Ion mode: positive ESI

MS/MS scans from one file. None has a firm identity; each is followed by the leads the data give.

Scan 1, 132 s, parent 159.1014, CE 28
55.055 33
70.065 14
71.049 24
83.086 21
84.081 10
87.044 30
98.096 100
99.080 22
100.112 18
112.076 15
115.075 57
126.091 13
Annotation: Losses from the precursor: C2H4O2 to 99.080. Low-mass fragments fit 115.075 C6H11O2+, 98.096 C6H12N+, 55.055 C4H7+. No confident formula. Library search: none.

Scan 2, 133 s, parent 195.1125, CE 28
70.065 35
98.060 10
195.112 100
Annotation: Peaks explained: 98.060 C5H8NO+, 70.065 C4H8N+. [M+H]+ of C10H14N2O2; a weak lead is O=C1C2CCCN2C(=O)C2CCCN12 or something close to it. (p = 0.68).
Chance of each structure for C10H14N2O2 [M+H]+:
  68% O=C1C2CCCN2C(=O)C2CCCN12
  32% something else

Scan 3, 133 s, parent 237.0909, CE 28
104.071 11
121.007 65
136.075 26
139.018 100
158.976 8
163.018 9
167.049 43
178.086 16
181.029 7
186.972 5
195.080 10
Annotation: Low-mass fragments fit 104.071 C4H10NO2+. No confident formula. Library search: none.

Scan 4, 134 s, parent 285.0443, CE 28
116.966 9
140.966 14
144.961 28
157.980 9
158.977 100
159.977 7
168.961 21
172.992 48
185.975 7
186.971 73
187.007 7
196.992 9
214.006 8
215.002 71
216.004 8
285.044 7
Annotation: Reads as calcium adduct ion (CaC11H16NO3Cl+). (p = 0.77)

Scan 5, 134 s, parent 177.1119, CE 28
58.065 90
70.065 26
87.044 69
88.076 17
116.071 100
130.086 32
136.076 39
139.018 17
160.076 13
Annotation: Low-mass fragments fit 116.071 C5H10NO2+, 87.044 C4H7O2+, 58.065 C3H8N+. No confident formula. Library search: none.

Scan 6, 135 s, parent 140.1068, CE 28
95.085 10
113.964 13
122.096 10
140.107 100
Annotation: Losses from the precursor: H2O to 122.096, CH3NO to 95.085. C8H14NO+; most likely C8H13NO as [M+H]+. No structure assigned. (p = 0.90).
Chance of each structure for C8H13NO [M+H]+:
  6% (NE)-N-[(4-methylcyclohexen-1-yl)methylidene]hydroxylamine, CC1CC=C(C=NO)CC1
  3% 2-cyclohexyl-2-hydroxyacetonitrile, N#CC(O)C1CCCCC1
  3% 2-(aminomethylidene)-5-methylcyclohexan-1-one, CC1CCC(=CN)C(=O)C1
  88% something else

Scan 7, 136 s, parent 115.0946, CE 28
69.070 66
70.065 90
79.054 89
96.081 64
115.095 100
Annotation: Best ion formula, uncertain: C6H12NO+. What was isolated is the M+1 isotope of that ion. (p = 0.88)

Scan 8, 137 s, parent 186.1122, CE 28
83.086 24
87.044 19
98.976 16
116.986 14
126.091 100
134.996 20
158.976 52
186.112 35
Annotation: Losses from the precursor: C2H4O2 to 126.091. Fragment formulas: 126.091 C7H12NO+, 87.044 C4H7O2+, 83.086 C6H11+. C9H16NO3+; most likely C9H15NO3 as [M+H]+. No structure assigned. (p = 0.88)

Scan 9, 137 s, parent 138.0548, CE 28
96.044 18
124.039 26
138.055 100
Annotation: Losses from the precursor: C2H2O to 96.044. Peaks explained: 124.039 C6H6NO2+, 96.044 C5H6NO+. Composition C7H8NO2+; not identified further. (p = 1.00)

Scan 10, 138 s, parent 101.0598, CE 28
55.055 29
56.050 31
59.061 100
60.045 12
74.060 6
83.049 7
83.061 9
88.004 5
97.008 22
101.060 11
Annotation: Losses from the precursor: CH2O2 to 55.055. Best ion formula, uncertain: C5H9O2+. The call may need more than this one scan. Much of the strong signal is not assigned to this ion.

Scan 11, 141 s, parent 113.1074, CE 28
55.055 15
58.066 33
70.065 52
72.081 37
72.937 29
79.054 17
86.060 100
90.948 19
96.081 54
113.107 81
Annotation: Losses from the precursor: NH3 to 96.081. Fragments: 96.081 C6H10N+, 72.081 C4H10N+, 70.065 C4H8N+. Composition C6H13N2+; not identified further. (p = 0.95)

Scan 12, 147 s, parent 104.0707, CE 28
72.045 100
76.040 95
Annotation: Losses from the precursor: C2H4 to 76.040, CH4O to 72.045. Fragments: 76.040 C2H6NO2+, 72.045 C3H6NO+. Composition C4H10NO2+; not identified further. Possibly formed in the source. (p = 0.99)

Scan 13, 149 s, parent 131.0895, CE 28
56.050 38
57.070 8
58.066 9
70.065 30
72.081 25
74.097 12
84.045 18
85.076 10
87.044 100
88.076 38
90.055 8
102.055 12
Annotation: Composition C6H12NO2+; not identified further. What was isolated is the M+1 isotope of that ion. (p = 0.97)

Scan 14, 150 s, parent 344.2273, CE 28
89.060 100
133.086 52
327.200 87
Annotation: Losses from the precursor: NH3 to 327.200. Assigned ions: 327.200 C14H31O8+, 133.086 C6H13O3+, 89.060 C4H9O2+. heptaethylene glycol, OCCOCCOCCOCCOCCOCCOCCO; C14H30O8, [M+NH4]+. No standard was run. (p = 0.94).
Chance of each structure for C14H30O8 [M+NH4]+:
  94% heptaethylene glycol, OCCOCCOCCOCCOCCOCCOCCO
  6% something else

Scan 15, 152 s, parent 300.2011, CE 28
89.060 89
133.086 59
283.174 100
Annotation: Losses from the precursor: NH3 to 283.174. Assigned ions: 283.174 C12H27O7+, 133.086 C6H13O3+, 89.060 C4H9O2+. Hexaethylene glycol, OCCOCCOCCOCCOCCOCCO; C12H26O7, [M+NH4]+. No standard was run. (p = 0.93).
Chance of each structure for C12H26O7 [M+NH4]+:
  93% Hexaethylene glycol, OCCOCCOCCOCCOCCOCCO
  7% something else

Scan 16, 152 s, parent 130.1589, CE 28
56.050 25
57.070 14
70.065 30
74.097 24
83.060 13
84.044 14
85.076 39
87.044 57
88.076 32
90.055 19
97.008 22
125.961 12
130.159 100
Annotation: Losses from the precursor: C4H8 to 74.097. Fragments: 74.097 C4H12N+, 57.070 C4H9+. Best ion formula, uncertain: C8H20N+.

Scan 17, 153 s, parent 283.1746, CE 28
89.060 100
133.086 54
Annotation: Peaks explained: 133.086 C6H13O3+, 89.060 C4H9O2+. Hexaethylene glycol, OCCOCCOCCOCCOCCOCCO; C12H26O7, [M+H]+. No standard was run. (p = 0.94).
Chance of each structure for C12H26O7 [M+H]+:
  94% Hexaethylene glycol, OCCOCCOCCOCCOCCOCCO
  6% something else

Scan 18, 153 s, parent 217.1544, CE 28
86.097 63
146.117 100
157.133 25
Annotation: Losses from the precursor: C2H4O2 to 157.133. Fragment formulas: 146.117 C7H16NO2+, 86.097 C5H12N+. C10H21N2O3+; most likely C10H20N2O3 as [M+H]+. No structure assigned. (p = 0.99)

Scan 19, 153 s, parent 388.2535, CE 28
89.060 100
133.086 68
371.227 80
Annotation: Losses from the precursor: NH3 to 371.227. Octaethylene glycol, OCCOCCOCCOCCOCCOCCOCCOCCO; C16H34O9, [M+NH4]+. No standard was run. (p = 0.91).
Chance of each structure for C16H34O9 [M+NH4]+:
  91% Octaethylene glycol, OCCOCCOCCOCCOCCOCCOCCOCCO
  9% something else

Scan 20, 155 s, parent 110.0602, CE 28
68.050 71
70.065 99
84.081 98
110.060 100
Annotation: Losses from the precursor: C2H2O to 68.050. C6H8NO+; most likely C6H7NO as [M+H]+. No structure assigned. (p = 0.71).
Chance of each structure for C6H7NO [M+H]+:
  11% 2-acetylpyrrole, CC(=O)c1ccc[nH]1
  3% 8H-1,4-oxazocine, C1=CCOC=CN=C1
  86% something else

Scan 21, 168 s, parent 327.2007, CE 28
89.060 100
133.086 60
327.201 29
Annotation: Fragments: 133.086 C6H13O3+, 89.060 C4H9O2+. heptaethylene glycol, OCCOCCOCCOCCOCCOCCOCCO; C14H30O8, [M+H]+. No standard was run. (p = 0.94).
Chance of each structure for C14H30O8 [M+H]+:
  94% heptaethylene glycol, OCCOCCOCCOCCOCCOCCOCCO
  6% something else

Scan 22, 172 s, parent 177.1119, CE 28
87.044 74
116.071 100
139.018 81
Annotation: C8H17O4+; most likely C8H16O4 as [M+H]+. No structure assigned. Much of the strong signal is not assigned to this ion.

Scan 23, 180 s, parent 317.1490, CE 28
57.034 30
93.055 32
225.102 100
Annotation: Main product ions: 225.102 C14H13N2O+, 93.055 C3H9O3+, 57.034 C3H5O+. C17H21N2O4+; most likely C17H20N2O4 as [M+H]+. No structure assigned. (p = 0.82)

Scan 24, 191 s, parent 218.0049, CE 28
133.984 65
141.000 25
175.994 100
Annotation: Losses from the precursor: C2H2O to 175.994. C6H8N3O2S2+; most likely C6H7N3O2S2 as [M+H]+. No structure assigned. (p = 0.92).
Chance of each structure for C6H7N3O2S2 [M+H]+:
  13% S-(5-acetamido-1,3,4-thiadiazol-2-yl) ethanethioate, CC(=O)Nc1nnc(SC(C)=O)s1
  10% CC(=O)N(C(C)=O)c1n[nH]c(=S)s1
  77% something else

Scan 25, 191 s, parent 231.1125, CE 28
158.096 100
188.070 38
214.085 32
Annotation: Losses from the precursor: NH3 to 214.085. Tentatively Tetrahydroharman-3-carboxylic acid, CC1NC(C(=O)O)Cc2c1[nH]c1ccccc21 (C13H14N2O2, [M+H]+). (p = 0.61).
Chance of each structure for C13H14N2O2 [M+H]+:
  61% Tetrahydroharman-3-carboxylic acid, CC1NC(C(=O)O)Cc2c1[nH]c1ccccc21
  13% CC1c2c([nH]c3ccccc23)CNC1C(=O)O
  26% something else
